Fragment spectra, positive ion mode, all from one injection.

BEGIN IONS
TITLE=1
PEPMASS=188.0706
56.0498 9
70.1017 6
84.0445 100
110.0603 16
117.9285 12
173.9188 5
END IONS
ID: Tentative composition C11H10NO2+.

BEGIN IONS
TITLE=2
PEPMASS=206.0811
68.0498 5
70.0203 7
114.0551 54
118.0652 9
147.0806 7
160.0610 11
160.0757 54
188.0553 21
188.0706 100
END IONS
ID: Losses from the precursor: H2O to 188.0706, CH2O2 to 160.0757. Tentatively Indolelactic acid, O=C(O)C(O)Cc1c[nH]c2ccccc12 (C11H11NO3, [M+H]+). Class: Indoles and derivatives.
Possible structures for C11H11NO3 [M+H]+ (probability): 69% Indolelactic acid, O=C(O)C(O)Cc1c[nH]c2ccccc12; 31% not listed

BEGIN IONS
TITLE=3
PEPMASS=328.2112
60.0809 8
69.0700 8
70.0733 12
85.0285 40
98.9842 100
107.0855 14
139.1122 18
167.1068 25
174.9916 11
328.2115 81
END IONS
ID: Tentative composition C17H30NO5+. The call may need more than this one scan.

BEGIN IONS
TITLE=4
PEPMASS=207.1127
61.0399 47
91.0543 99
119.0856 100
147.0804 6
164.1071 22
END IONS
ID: Losses from the precursor: HNCO to 164.1071. [M+H]+ of C11H14N2O2, probably Pheneturide, CCC(C(=O)NC(N)=O)c1ccccc1.
Possible structures for C11H14N2O2 [M+H]+ (probability): 88% Pheneturide, CCC(C(=O)NC(N)=O)c1ccccc1; 3% N-carbamoyl-2-methyl-3-phenylpropanamide, CC(Cc1ccccc1)C(=O)NC(N)=O; 9% not listed

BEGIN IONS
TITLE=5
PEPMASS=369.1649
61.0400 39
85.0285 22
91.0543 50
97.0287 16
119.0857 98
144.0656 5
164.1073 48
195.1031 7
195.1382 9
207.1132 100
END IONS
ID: Losses from the precursor: C6H10O5 to 207.1132. [M+H]+ of C17H24N2O7, probably CCC(C(=O)NC(=O)NC1OC(CO)C(O)C(O)C1O)c1ccccc1. Class: Benzene and substituted derivatives.
Possible structures for C17H24N2O7 [M+H]+ (probability): 75% CCC(C(=O)NC(=O)NC1OC(CO)C(O)C(O)C1O)c1ccccc1; 25% not listed

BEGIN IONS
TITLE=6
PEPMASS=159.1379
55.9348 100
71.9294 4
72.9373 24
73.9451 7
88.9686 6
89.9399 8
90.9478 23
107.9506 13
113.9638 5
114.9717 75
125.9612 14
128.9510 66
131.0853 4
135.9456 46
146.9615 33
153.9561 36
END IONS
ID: Reads as inorganic or metal-containing ion.

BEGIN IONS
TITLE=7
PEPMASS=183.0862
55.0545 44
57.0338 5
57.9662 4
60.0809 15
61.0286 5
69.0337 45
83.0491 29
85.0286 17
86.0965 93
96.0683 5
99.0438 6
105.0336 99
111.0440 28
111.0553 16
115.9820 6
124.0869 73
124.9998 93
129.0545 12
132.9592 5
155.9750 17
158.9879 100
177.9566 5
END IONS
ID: Losses from the precursor: 3 H2O to 129.0545. Fragments with one fitting formula: 124.0869 C6H10N3+, 111.0553 C5H7N2O+, 61.0286 C2H5O2+, 60.0809 C3H10N+. No formula scored well. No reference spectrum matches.

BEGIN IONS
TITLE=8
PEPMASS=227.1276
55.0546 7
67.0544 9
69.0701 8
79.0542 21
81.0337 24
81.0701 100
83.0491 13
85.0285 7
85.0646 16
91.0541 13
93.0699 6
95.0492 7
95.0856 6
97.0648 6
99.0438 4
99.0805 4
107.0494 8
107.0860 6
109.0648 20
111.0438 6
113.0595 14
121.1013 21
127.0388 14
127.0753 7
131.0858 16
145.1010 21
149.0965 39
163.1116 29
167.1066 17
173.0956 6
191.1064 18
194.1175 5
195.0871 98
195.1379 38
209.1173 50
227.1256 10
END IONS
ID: Losses from the precursor: H2O to 209.1173, 2 H2O to 191.1064, CH2O2 + H2O to 163.1116, C6H10O4 to 81.0701. C12H19O4+; most likely C12H18O4 as [M+H]+. No structure assigned.

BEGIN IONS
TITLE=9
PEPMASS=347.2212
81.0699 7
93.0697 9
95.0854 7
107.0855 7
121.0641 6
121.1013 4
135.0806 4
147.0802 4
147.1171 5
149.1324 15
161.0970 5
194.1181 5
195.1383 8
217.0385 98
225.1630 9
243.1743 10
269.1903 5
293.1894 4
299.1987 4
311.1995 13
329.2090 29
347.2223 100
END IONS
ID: Losses from the precursor: 2 H2O to 311.1995. Composition C21H31O4+; not identified further.

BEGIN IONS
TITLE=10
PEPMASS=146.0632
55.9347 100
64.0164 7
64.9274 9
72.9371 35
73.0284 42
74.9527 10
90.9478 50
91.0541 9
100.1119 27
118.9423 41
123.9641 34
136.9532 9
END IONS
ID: Tentative composition C6H12NOS+. Much of the strong signal is not assigned to this ion.

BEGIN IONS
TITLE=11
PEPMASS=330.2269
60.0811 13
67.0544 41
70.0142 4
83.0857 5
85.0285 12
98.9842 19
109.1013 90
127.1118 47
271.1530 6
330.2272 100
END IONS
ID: C17H32NO5+; most likely C17H31NO5 as [M+H]+. No structure assigned.

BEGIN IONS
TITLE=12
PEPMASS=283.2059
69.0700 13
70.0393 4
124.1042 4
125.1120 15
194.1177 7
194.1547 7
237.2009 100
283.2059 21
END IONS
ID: Tentative composition C20H27O+. The call may need more than this one scan.

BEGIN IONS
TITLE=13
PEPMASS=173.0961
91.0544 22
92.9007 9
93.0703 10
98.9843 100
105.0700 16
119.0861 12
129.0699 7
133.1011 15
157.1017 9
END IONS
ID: Fragments with one fitting formula: 157.1017 C12H13+, 133.1011 C10H13+, 129.0699 C10H9+, 119.0861 C9H11+, 105.0700 C8H9+, 93.0703 C7H9+, 91.0544 C7H7+. Commonly read as 91.0544 (benzyl or tropylium), though other structures fit. No formula scored well. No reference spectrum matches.

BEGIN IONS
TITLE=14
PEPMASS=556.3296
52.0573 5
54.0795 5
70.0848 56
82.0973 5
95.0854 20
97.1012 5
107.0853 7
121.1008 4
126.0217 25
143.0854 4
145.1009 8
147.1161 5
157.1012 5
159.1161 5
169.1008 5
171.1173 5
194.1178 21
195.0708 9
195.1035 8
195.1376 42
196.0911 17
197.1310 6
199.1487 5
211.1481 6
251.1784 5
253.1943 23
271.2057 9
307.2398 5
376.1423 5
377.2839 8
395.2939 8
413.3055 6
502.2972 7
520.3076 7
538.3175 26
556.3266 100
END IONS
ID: Losses from the precursor: 2 H2O to 520.3076, 3 H2O to 502.2972. Fragments with one fitting formula: 171.1173 C13H15+, 169.1008 C13H13+, 159.1161 C12H15+, 157.1012 C12H13+, 145.1009 C11H13+, 107.0853 C8H11+, 97.1012 C7H13+, 95.0854 C7H11+. No formula scored well. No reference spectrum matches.

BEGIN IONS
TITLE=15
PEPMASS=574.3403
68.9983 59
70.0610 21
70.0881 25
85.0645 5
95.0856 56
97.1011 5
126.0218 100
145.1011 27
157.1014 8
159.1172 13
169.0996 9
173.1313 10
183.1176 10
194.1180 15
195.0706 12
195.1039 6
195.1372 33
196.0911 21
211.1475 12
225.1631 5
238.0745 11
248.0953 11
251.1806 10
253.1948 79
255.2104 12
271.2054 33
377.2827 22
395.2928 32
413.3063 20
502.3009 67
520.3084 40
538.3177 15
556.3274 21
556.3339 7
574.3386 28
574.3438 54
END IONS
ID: Losses from the precursor: 3 H2O to 520.3084. Likely CC(CCC(O)C(C)C(=O)NCCS(=O)(=O)O)C1CCC2C3C(O)CC4CC(O)CCC4(C)C3CC(O)C12C or a close isomer (C29H51NO8S, [M+H]+).
Possible structures for C29H51NO8S [M+H]+ (probability): 6% CC(CCC(O)C(C)C1CCC2C3C(O)CC4CC(O)CCC4(C)C3CC(O)C12C)C(=O)NCCS(=O)(=O)O (in silico); 5% CC(CCCC(C)C1CC(O)C2C3CC(O)C4(O)CC(O)CCC4(C)C3CCC12C)C(=O)NCCS(=O)(=O)O; 5% CC(CCC(O)C(C)C(=O)NCCS(=O)(=O)O)C1CCC2C3C(O)CC4CC(O)CCC4(C)C3CC(O)C12C; 4% CC(CCC(O)C(C)C1C(O)CC2C3C(O)CC4CC(O)CCC4(C)C3CCC21C)C(=O)NCCS(=O)(=O)O (in silico); 80% not listed

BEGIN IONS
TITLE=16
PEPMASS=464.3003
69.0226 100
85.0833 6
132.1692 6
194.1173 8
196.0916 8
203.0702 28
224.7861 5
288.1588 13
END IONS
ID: C26H42NO6+; most likely C26H38O6 as [M+NH4]+. No structure assigned. Much of the strong signal is not assigned to this ion.
